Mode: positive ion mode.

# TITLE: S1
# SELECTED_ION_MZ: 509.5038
147.1158 / 4
149.1325 / 6 <C11H17+>
153.1269 / 3
163.1476 / 4 <C12H19+>
237.2201 / 4
240.2325 / 100 <C15H30NO+>
241.2347 / 15
245.2286 / 7
253.2616 / 7
254.2123 / 4
254.2492 / 16
263.2384 / 6
268.2649 / 4
271.2749 / 47 <C16H35N2O+>
272.2769 / 11
282.2821 / 8
296.2953 / 16 <C19H38NO+>
309.3262 / 5 <C20H41N2+>
310.3115 / 45
311.3136 / 9
327.3399 / 9
328.3400 / 4
507.4042 / 20
509.5063 / 6 <precursor>
Result: C32H65N2O2+; most likely C32H64N2O2 as [M+H]+. No structure assigned. A better scan would help confirm this. Confidence 0.79. Retention 400 s.
Candidates for C32H64N2O2 [M+H]+, with the chance of each: N-[4-(tetradecanoylamino)butyl]tetradecanamide, CCCCCCCCCCCCCC(=O)NCCCCNC(=O)CCCCCCCCCCCCC, p=0.35; other, p=0.65

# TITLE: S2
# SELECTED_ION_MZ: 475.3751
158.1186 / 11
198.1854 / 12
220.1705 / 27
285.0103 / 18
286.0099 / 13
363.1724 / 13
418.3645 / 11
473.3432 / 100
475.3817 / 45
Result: Best ion formula, uncertain: C28H52NaO4+. A better scan would help confirm this. Much of the strong signal is not assigned to this ion. Retention 400 s.

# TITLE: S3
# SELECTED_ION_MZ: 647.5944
223.2037 / 4 <C13H28NaO+>
237.2195 / 4
317.1880 / 5
319.2054 / 8
335.2924 / 100 <C20H40NaO2+>
336.2962 / 22
355.2634 / 27
356.2659 / 5
395.2517 / 10
Result: Best ion formula, uncertain: C40H80NaO4+. Confidence 0.77. Retention 402 s.

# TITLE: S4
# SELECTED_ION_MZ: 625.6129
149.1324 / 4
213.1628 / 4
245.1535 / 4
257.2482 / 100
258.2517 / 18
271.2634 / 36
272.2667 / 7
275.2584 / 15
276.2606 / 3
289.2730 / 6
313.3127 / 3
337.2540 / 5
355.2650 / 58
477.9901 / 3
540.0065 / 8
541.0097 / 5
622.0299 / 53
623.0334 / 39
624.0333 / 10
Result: Best ion formula, uncertain: C40H81O4+. Much of the strong signal is not assigned to this ion. Retention 402 s.

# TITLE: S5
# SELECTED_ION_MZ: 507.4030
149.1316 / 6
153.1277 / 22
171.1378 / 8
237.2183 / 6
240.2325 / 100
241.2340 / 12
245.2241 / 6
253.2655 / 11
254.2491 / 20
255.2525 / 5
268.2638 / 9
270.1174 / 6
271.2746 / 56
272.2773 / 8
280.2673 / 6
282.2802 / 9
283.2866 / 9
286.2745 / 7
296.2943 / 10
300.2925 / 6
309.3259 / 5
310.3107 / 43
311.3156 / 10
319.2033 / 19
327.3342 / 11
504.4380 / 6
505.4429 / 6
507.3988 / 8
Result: Fragments with one fitting formula: 171.1378 C10H19O2+, 153.1277 C10H17O+. Retention 406 s.

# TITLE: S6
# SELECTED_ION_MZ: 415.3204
145.1012 / 22 <C11H13+>
147.1161 / 21 <C11H15+>
157.1012 / 12 <C12H13+>
159.1174 / 38 <C12H15+>
161.1304 / 11
171.1135 / 12
173.1328 / 12 <C13H17+>
185.1325 / 16 <C14H17+>
199.1475 / 21 <C15H19+>
201.1613 / 8
211.1486 / 12 <C16H19+>
213.1638 / 28 <C16H21+>
215.1786 / 10 <C16H23+>
221.1546 / 8
227.1445 / 12
227.1798 / 19 <C17H23+>
229.1579 / 8 <C16H21O+>
241.1933 / 13
242.1980 / 10
245.1558 / 20
253.1933 / 9
319.2439 / 16
337.2543 / 21
355.2622 / 100 <C24H35O2+ loss of C3H8O>
356.2688 / 16
397.3114 / 46
398.3154 / 15
413.3236 / 27
Result: [M+H-2H2O]+ of C27H46O5; a weak lead is CC(C)OC(=O)CCC(C)C1CCC2C3C(O)CC4CC(O)CCC4(C)C3CC(O)C12C or something close to it. Confidence 0.51. Retention 410 s.
Candidates for C27H46O5 [M+H-2H2O]+, with the chance of each: CC(C)OC(=O)CCC(C)C1CCC2C3C(O)CC4CC(O)CCC4(C)C3CC(O)C12C, p=0.39; CCCOC(=O)CCC(C)C1CCC2C3C(O)CC4CC(O)CCC4(C)C3CC(O)C12C, p=0.12; CC(C)OC1CCC2(C)C(C1)CC(O)C1C2CC(O)C2(C)C(C(C)CCC(=O)O)CCC12, p=0.06; other, p=0.43

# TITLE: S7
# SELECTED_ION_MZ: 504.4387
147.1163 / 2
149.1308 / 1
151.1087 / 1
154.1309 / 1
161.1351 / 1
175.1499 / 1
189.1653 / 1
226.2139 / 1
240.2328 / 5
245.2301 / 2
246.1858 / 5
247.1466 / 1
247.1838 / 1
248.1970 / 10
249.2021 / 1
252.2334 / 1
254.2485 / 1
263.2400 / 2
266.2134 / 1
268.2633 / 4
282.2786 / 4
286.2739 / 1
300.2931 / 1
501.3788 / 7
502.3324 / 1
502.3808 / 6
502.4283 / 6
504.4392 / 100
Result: Best ion formula, uncertain: C30H59NNaO3+. Another ion of the same compound would help confirm this. Retention 413 s.

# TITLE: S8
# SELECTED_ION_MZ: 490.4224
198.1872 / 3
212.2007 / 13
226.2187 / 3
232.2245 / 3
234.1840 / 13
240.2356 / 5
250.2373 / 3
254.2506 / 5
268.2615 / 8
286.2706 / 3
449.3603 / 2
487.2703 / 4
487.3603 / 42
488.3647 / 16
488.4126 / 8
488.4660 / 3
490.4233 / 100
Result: Best ion formula, uncertain: C29H57NNaO3+. Another ion of the same compound would help confirm this. Retention 414 s.

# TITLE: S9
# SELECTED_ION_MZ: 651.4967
356.2693 / 1
357.2751 / 1
395.2558 / 39 <C24H36NaO3+>
396.2599 / 9
397.2592 / 3
649.4614 / 5
651.4962 / 100 <precursor>
Result: Best ion formula, uncertain: C40H68NaO5+. Confidence 0.70. Retention 416 s.

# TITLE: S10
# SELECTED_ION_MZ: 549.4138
153.1271 / 4 <C10H17O+>
163.1486 / 2 <C12H19+>
181.1556 / 1
184.1703 / 1
199.1725 / 1
223.1386 / 1
225.1542 / 2
251.1248 / 5 <C12H20NaO4+>
269.2538 / 1
293.1736 / 26 <C17H25O4+>
294.1790 / 2
298.3433 / 2
310.3088 / 3
324.3227 / 2
328.3250 / 2
329.3229 / 1
342.3340 / 2
393.2983 / 16
394.3003 / 4
419.3173 / 1
489.3042 / 1
494.1654 / 2
507.3643 / 16 <C28H52NaO6+ loss of C3H6>
508.3689 / 4
509.3733 / 1
546.4133 / 2
547.3904 / 4
549.4128 / 100 <precursor>
Result: C31H58NaO6+; most likely C31H58O6 as [M+Na]+. No structure assigned. Confidence 0.86. Retention 416 s.

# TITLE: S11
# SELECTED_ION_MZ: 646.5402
159.1164 / 4
199.1481 / 3
213.1635 / 3
223.2055 / 3
227.1821 / 3
237.2215 / 6 <C16H29O+>
245.1548 / 6
247.1684 / 5 <C16H23O2+>
259.1693 / 4 <C17H23O2+>
317.1898 / 3
319.2042 / 9 <C23H27O+>
319.2423 / 4
337.2538 / 7
350.3409 / 3
355.2636 / 100 <C24H35O2+>
356.2675 / 29
357.2694 / 4
373.2737 / 5 <C24H37O3+>
395.2557 / 22
Result: Best ion formula, uncertain: C40H72NO5+. Confidence 0.69. Retention 417 s.

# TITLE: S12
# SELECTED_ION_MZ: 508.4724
149.1318 / 4
163.1482 / 3
170.1525 / 4
184.1697 / 4
226.2175 / 3
240.2325 / 100 <C15H30NO+>
241.2365 / 19
253.2618 / 8
254.2479 / 47 <C16H32NO+>
255.2504 / 6
258.2435 / 4
268.2635 / 8 <C17H34NO+>
271.2732 / 38
272.2767 / 5
273.2626 / 4
282.2794 / 38 <C18H36NO+>
283.2823 / 12
296.2943 / 10 <C19H38NO+>
300.2890 / 7 <C18H38NO2+>
310.3114 / 35
311.3140 / 7
327.3348 / 8
473.4387 / 3
Result: Best ion formula, uncertain: C32H62NO3+. Confidence 0.76. Retention 419 s.

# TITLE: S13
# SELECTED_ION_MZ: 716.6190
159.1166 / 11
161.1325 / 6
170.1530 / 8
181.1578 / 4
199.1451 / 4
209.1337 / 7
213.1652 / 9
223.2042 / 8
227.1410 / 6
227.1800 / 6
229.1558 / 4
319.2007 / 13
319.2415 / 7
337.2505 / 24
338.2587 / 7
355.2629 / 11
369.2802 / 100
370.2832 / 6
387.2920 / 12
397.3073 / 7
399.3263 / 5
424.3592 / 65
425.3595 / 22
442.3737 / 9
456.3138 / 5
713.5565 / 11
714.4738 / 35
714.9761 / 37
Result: C45H82NO5+; most likely C45H81NO5 as [M+H]+. No structure assigned. Retention 419 s.

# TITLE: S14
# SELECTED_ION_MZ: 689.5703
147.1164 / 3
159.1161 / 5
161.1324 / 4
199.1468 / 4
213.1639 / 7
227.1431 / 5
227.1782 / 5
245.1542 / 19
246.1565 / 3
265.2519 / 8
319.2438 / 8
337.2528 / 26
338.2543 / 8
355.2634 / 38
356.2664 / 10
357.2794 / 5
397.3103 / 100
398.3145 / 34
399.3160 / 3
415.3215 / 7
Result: C43H77O6+; most likely C43H76O6 as [M+H]+. No structure assigned. Retention 424 s.

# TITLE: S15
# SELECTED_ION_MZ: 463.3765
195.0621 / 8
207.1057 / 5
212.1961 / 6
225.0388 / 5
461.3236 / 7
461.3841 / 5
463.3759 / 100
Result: Ion formula C27H52NaO4+; adduct and structure open. Another ion of the same compound would help confirm this. Retention 425 s.

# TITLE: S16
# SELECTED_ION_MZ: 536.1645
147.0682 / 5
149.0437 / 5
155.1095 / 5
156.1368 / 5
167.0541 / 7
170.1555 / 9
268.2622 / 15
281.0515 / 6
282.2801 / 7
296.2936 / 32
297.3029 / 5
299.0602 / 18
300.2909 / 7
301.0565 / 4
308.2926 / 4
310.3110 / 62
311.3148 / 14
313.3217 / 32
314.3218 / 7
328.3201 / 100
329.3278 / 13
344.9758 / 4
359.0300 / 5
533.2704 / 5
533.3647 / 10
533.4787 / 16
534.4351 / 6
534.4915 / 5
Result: Likely siloxane background ion. A better scan would help confirm this. Confidence 0.93. Retention 429 s.

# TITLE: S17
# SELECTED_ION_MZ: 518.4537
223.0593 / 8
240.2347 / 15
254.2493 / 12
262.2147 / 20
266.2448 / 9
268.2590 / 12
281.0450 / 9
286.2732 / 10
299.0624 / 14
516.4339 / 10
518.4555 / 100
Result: Best ion formula, uncertain: C31H61NNaO3+. Another ion of the same compound would help confirm this. Retention 432 s.

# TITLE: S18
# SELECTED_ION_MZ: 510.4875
149.1319 / 9 <C11H17+>
153.1282 / 6 <C10H17O+>
156.1384 / 5 <C9H18NO+>
163.1478 / 5 <C12H19+>
167.1420 / 5 <C11H19O+>
170.1537 / 4
184.1717 / 3
219.2106 / 11 <C16H27+>
220.2167 / 4
226.2147 / 4
237.2222 / 11
239.2361 / 8 <C16H31O+>
240.2320 / 7 <C15H30NO+>
248.1644 / 38
249.1684 / 11
254.2477 / 100 <C16H32NO+>
255.2518 / 19
256.2574 / 6
257.2457 / 3
268.2611 / 7
272.2596 / 23
273.2661 / 4
282.2790 / 13 <C18H36NO+>
283.2826 / 6
286.2756 / 10
287.2728 / 4
300.2940 / 4
398.1872 / 4
Result: Best ion formula, uncertain: C32H64NO3+. A better scan would help confirm this. Confidence 0.64. Retention 433 s.

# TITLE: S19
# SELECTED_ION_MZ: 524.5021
184.1665 / 3
240.2298 / 4
254.2453 / 5
268.2635 / 100 <C17H34NO+>
269.2667 / 22
272.2607 / 3
286.2731 / 20 <C17H36NO2+>
287.2758 / 5
296.2959 / 3
522.5919 / 15
Result: Ion formula C33H66NO3+; adduct and structure open. A better scan would help confirm this. Confidence 0.92. Retention 441 s.

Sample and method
Acquired on: maXis
Study design: Synthetic mixtures of acyl esters were made by esterification with fatty acids of different chain lengths and analysed by LC-MS/MS to create reference MS/MS spectra. These spectra support reverse metabolomics searches of public data. No biological comparison is designed.
Material: synthetic acyl ester mixture with fatty acid C16:0
Run type: standard
Method: LC-MS/MS, maXis Q-ToF, positive mode
Title: Synthetic mixtures of acyl esters
